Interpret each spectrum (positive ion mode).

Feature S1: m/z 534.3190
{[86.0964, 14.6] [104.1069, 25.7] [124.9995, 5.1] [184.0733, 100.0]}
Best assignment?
Probably PC 18:2, C26H48NO8P, as [M+H]+. RT 302 s.
Assigned peaks: 86.0964 C5H12N+ | 104.1069 C5H14NO+ | 124.9995 C2H6O4P+ | 184.0733 C5H15NO4P+

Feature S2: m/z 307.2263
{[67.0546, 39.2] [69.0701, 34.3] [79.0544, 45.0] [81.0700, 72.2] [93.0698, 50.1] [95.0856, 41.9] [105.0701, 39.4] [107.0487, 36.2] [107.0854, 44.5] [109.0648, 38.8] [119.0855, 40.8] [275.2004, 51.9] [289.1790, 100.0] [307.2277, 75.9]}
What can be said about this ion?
Composition C19H31O3+; not identified further. RT 295 s.
Assigned peaks: 67.0546 C5H7+ | 69.0701 C5H9+ | 79.0544 C6H7+ | 81.0700 C6H9+ | 93.0698 C7H9+ | 95.0856 C7H11+ | 105.0701 C8H9+ | 107.0487 C7H7O+ | 107.0854 C8H11+ | 109.0648 C7H9O+ | 119.0855 C9H11+ | 275.2004 C18H27O2+ (CH4O lost) | 307.2277 precursor
Chance of each structure for C19H30O3 [M+H]+: 0.10 CCC=CCC1C(=O)C=CC1CCCCCCCC(=O)OC | 0.90 other

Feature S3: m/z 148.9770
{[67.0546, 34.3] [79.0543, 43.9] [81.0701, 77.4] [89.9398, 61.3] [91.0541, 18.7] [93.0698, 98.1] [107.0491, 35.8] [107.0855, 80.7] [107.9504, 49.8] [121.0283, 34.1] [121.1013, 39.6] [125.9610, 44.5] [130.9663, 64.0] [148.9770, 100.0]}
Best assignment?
Likely iron adduct ion: FeC2H7NO3+. RT 302 s.

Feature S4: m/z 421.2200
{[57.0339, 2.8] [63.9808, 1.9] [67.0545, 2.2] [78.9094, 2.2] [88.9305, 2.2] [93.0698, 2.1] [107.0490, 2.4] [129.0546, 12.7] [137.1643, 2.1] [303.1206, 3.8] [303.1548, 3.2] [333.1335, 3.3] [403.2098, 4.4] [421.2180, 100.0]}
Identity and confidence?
Best ion formula, uncertain: C21H34NaO7+. RT 294 s.
Assigned peaks: 57.0339 C3H5O+ | 67.0545 C5H7+ | 93.0698 C7H9+ | 107.0490 C7H7O+ | 129.0546 C6H9O3+ | 303.1206 C15H20NaO5+ | 403.2098 C21H32NaO6+ (H2O lost) | 421.2180 precursor

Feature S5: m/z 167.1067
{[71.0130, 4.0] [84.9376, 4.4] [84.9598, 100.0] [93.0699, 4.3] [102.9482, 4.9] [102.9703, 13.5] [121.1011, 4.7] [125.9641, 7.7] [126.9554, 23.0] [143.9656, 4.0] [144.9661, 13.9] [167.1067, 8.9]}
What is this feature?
Best ion formula, uncertain: C10H15O2+. The call may need more than this one scan. Much of the strong signal is not assigned to this ion. RT 285 s.

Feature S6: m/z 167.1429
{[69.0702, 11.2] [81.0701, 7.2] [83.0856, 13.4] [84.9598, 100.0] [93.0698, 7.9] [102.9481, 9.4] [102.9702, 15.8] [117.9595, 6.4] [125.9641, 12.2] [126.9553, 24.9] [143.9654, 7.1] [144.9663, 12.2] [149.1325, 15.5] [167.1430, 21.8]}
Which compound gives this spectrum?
Composition C11H19O+; not identified further. Much of the strong signal is not assigned to this ion. RT 307 s.

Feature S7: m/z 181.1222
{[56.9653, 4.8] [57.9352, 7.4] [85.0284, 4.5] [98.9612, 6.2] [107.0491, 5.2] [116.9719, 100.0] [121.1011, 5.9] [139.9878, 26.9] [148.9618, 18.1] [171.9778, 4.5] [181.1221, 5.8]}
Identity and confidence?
Composition C11H17O2+; not identified further. Another ion of the same compound would help confirm this. Much of the strong signal is not assigned to this ion. RT 293 s.

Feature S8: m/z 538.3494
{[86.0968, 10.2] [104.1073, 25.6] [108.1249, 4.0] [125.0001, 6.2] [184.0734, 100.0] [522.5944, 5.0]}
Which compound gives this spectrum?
Probably LPC 18:1;O, C26H52NO8P, as [M+H]+. RT 300 s.
Assigned peaks: 86.0968 C5H12N+ | 104.1073 C5H14NO+ | 125.0001 C2H6O4P+ | 184.0734 C5H15NO4P+

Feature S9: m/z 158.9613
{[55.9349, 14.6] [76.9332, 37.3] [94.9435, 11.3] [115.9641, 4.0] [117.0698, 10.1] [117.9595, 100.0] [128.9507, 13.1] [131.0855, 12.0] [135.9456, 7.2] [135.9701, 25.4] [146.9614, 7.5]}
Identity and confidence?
Reads as inorganic or metal-containing ion. RT 300 s.

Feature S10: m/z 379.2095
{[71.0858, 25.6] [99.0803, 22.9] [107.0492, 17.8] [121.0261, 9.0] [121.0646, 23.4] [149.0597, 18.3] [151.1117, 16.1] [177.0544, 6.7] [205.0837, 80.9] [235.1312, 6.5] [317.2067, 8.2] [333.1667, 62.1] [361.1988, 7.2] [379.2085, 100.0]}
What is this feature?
Best ion formula, uncertain: C19H32NaO6+. A better scan would help confirm this. RT 305 s.
Assigned peaks: 71.0858 C5H11+ | 99.0803 C6H11O+ | 107.0492 C7H7O+ | 121.0261 C5H6NaO2+ | 121.0646 C8H9O+ | 149.0597 C9H9O2+ | 151.1117 C10H15O+ | 177.0544 C10H9O3+ | 205.0837 C10H14NaO3+ | 235.1312 C12H20NaO3+ | 333.1667 C17H26NaO5+ (C2H6O lost) | 361.1988 C19H30NaO5+ (H2O lost) | 379.2085 precursor

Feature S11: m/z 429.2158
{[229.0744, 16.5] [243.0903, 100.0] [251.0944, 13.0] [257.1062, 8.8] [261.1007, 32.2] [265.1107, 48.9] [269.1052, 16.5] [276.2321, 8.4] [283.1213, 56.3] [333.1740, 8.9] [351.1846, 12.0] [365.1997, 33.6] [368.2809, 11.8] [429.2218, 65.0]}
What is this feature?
Neutral losses: CH2O2 + H2O to 365.1997. Formula candidates: C18H37O9S+, score 0.08. RT 306 s.

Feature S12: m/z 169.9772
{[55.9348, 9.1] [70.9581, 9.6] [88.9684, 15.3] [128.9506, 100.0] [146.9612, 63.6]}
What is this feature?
Reads as inorganic or metal-containing ion. RT 304 s.

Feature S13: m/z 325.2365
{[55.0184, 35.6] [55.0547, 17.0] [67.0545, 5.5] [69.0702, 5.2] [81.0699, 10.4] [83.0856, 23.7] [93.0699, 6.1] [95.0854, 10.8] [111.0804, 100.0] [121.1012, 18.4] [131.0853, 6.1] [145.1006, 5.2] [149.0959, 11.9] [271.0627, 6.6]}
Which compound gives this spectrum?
Tentatively the lipid FA 18:3;O2 methyl ester (C19H32O4, [M+H]+). RT 310 s.
Assigned peaks: 55.0184 C3H3O+ | 55.0547 C4H7+ | 67.0545 C5H7+ | 69.0702 C5H9+ | 81.0699 C6H9+ | 83.0856 C6H11+ | 93.0699 C7H9+ | 95.0854 C7H11+ | 111.0804 C7H11O+ | 121.1012 C9H13+ | 131.0853 C10H11+ | 145.1006 C11H13+ | 149.0959 C10H13O+

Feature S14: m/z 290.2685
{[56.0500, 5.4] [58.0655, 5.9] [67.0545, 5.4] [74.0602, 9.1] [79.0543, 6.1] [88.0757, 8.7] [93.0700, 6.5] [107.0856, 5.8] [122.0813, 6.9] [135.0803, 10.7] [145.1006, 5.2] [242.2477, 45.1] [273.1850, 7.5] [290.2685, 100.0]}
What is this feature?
Best ion formula, uncertain: C16H36NO3+. RT 303 s.
Assigned peaks: 56.0500 C3H6N+ | 58.0655 C3H8N+ | 67.0545 C5H7+ | 74.0602 C3H8NO+ | 79.0543 C6H7+ | 88.0757 C4H10NO+ | 93.0700 C7H9+ | 107.0856 C8H11+ | 122.0813 C4H12NO3+ | 242.2477 C15H32NO+ (CH4O2 lost) | 290.2685 precursor

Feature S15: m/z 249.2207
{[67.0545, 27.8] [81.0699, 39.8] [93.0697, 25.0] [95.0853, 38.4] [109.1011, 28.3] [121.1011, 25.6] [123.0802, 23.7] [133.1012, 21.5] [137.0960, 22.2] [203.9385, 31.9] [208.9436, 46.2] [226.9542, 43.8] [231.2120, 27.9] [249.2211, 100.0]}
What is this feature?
Composition C17H29O+; not identified further. RT 306 s.
Assigned peaks: 67.0545 C5H7+ | 81.0699 C6H9+ | 93.0697 C7H9+ | 95.0853 C7H11+ | 109.1011 C8H13+ | 121.1011 C9H13+ | 123.0802 C8H11O+ | 133.1012 C10H13+ | 137.0960 C9H13O+ | 249.2211 precursor

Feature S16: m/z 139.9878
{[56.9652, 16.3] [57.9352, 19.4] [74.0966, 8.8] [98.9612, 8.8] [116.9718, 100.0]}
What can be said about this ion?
Reads as inorganic or metal-containing ion. RT 304 s.

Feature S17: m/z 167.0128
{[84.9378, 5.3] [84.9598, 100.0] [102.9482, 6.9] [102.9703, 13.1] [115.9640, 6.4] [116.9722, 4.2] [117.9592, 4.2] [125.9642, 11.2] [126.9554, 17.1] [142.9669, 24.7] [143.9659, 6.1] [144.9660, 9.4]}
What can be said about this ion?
Reads as inorganic or metal-containing ion. RT 303 s.

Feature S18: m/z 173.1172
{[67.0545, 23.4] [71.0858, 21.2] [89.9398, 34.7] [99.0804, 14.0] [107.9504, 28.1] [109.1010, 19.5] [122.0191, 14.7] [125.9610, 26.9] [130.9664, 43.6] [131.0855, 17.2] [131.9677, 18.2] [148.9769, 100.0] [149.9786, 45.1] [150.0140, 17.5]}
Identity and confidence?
Composition C9H17O3+; not identified further. A better scan would help confirm this. Much of the strong signal is not assigned to this ion. RT 297 s.

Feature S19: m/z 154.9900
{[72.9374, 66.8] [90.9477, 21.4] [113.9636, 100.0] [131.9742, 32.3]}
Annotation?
Reads as inorganic or metal-containing ion. RT 285 s.

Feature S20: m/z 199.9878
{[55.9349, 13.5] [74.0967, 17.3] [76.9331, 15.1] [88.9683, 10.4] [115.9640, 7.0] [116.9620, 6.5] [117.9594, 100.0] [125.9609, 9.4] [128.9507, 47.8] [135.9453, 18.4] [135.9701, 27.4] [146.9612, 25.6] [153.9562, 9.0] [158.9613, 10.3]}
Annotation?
Reads as inorganic or metal-containing ion. RT 290 s.

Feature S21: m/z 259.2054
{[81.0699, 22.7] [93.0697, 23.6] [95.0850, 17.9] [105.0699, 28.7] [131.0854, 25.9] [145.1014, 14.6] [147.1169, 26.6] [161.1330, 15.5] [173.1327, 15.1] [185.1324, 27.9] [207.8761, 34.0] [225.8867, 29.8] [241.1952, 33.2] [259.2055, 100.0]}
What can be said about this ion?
Composition C18H27O+; not identified further. RT 296 s.
Assigned peaks: 81.0699 C6H9+ | 93.0697 C7H9+ | 95.0850 C7H11+ | 105.0699 C8H9+ | 131.0854 C10H11+ | 145.1014 C11H13+ | 147.1169 C11H15+ | 161.1330 C12H17+ (C6H10O lost) | 173.1327 C13H17+ (C5H10O lost) | 185.1324 C14H17+ (C4H10O lost) | 241.1952 C18H25+ (H2O lost) | 259.2055 precursor

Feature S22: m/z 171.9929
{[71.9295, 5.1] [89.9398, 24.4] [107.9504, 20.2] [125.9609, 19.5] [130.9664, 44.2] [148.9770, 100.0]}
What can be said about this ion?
Reads as inorganic or metal-containing ion. RT 303 s.

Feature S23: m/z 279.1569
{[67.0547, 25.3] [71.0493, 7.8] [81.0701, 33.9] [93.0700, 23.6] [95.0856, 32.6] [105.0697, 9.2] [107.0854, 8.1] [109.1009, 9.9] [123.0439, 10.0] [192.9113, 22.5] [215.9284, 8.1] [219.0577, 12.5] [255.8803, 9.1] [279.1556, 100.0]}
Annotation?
Best ion formula, uncertain: C14H24NaO4+. A better scan would help confirm this. RT 289 s.
Assigned peaks: 67.0547 C5H7+ | 71.0493 C4H7O+ | 81.0701 C6H9+ | 93.0700 C7H9+ | 95.0856 C7H11+ | 105.0697 C8H9+ | 107.0854 C8H11+ | 109.1009 C8H13+ | 123.0439 C7H7O2+ | 279.1556 precursor

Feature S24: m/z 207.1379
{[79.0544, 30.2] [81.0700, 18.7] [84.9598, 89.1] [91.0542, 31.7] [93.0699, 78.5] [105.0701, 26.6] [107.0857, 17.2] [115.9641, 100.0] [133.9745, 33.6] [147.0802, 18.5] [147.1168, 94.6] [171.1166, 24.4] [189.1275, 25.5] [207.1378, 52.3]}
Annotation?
Composition C13H19O2+; not identified further. RT 291 s.
Assigned peaks: 79.0544 C6H7+ | 81.0700 C6H9+ | 91.0542 C7H7+ | 93.0699 C7H9+ | 105.0701 C8H9+ | 107.0857 C8H11+ | 147.0802 C10H11O+ (C3H8O lost) | 147.1168 C11H15+ (C2H4O2 lost) | 171.1166 C13H15+ (2 H2O lost) | 189.1275 C13H17O+ (H2O lost) | 207.1378 precursor

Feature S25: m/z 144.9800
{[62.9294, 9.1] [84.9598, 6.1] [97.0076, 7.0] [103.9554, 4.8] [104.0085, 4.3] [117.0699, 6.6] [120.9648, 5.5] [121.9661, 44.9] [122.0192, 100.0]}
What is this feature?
Reads as inorganic or metal-containing ion. RT 296 s.

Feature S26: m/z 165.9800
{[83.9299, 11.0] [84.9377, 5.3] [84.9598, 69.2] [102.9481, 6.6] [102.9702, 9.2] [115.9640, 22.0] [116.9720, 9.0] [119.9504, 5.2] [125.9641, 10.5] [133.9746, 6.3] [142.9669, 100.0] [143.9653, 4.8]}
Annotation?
Reads as inorganic or metal-containing ion. RT 310 s.

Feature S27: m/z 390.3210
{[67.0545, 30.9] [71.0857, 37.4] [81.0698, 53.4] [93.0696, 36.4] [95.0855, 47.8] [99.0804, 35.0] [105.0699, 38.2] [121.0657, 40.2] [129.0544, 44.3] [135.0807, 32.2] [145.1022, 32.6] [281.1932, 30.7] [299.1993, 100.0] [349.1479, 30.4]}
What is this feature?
By mass alone: 135.0807 C9H11O+, 129.0544 C6H9O3+, 105.0699 C8H9+, 99.0804 C6H11O+, 95.0855 C7H11+, 93.0696 C7H9+, 81.0698 C6H9+, 71.0857 C5H11+, 67.0545 C5H7+. RT 305 s.

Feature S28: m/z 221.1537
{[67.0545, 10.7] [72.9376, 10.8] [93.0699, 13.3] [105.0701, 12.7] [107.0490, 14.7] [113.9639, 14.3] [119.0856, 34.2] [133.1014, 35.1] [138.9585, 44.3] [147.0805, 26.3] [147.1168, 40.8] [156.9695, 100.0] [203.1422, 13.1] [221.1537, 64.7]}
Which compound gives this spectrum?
Composition C14H21O2+; not identified further. RT 289 s.
Assigned peaks: 67.0545 C5H7+ | 93.0699 C7H9+ | 105.0701 C8H9+ | 107.0490 C7H7O+ | 119.0856 C9H11+ | 133.1014 C10H13+ (C4H8O2 lost) | 147.0805 C10H11O+ (C4H10O lost) | 147.1168 C11H15+ (C3H6O2 lost) | 203.1422 C14H19O+ (H2O lost) | 221.1537 precursor
Chance of each structure for C14H20O2 [M+H]+: 0.05 (4-methyl-8-methylidene-2-adamantyl) acetate, C=C1C2CC3CC1C(OC(C)=O)C(C2)C3C | 0.05 2-[3]-ladderane ethanoic acid, O=C(O)CC1CCC2C(C1)C1C3CCC3C21 | 0.90 other

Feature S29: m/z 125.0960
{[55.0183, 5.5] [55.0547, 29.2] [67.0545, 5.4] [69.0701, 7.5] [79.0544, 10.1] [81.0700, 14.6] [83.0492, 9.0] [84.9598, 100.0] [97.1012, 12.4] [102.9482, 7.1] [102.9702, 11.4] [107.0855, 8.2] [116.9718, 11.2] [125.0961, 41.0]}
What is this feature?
Composition C8H13O+; not identified further. Much of the strong signal is not assigned to this ion. RT 309 s.

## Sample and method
Organism or sample type: Mus musculus
Mass spectrometer: Q Exactive
This injection: method: C18 reverse phase, positive ESI, Q Exactive; sex: female; extract: methanol-water (1:1)
Project: ABX 3D Mouse Plates 17-21
Accession: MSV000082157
